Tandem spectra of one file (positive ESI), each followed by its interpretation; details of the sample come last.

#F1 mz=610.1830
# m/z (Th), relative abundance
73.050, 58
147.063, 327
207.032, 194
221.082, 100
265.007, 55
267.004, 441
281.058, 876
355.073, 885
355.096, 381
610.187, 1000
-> Reads as siloxane background ion. A better scan would help confirm this. RT 8 s.

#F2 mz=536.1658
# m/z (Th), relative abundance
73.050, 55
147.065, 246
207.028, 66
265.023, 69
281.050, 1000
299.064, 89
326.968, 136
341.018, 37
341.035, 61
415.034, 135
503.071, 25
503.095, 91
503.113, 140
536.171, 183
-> Reads as siloxane background ion. RT 10 s.

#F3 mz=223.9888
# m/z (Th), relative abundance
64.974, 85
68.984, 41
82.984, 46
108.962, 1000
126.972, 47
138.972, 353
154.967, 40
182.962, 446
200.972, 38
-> Reads as inorganic or metal-containing ion. RT 34 s.

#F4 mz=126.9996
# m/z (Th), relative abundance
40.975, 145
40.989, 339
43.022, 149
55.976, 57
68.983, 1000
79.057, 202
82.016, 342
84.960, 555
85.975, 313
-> Reads as inorganic or metal-containing ion. A better scan would help confirm this. RT 34 s.

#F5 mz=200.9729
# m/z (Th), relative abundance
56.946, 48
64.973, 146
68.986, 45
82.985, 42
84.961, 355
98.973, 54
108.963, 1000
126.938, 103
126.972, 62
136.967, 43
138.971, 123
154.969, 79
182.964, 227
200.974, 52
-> Reads as inorganic or metal-containing ion. RT 34 s.

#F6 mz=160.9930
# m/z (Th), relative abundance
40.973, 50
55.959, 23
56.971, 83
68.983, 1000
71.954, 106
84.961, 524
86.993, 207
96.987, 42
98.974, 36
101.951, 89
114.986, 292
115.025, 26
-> Reads as inorganic or metal-containing ion. RT 35 s.

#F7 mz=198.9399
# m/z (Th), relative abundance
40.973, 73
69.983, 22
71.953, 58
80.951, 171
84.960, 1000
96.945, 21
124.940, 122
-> Reads as inorganic or metal-containing ion. RT 35 s.

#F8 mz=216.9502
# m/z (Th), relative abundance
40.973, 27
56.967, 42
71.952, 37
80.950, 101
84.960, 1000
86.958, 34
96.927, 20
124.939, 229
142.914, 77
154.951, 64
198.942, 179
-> Reads as inorganic or metal-containing ion. RT 35 s.

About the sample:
Source given for the study: unidentified soil organisms
Acquired on: TripleTOF 5600
Method: positive mode, TripleTOF 5600
Material: soil
Study: Nitrogen deposition soil samples
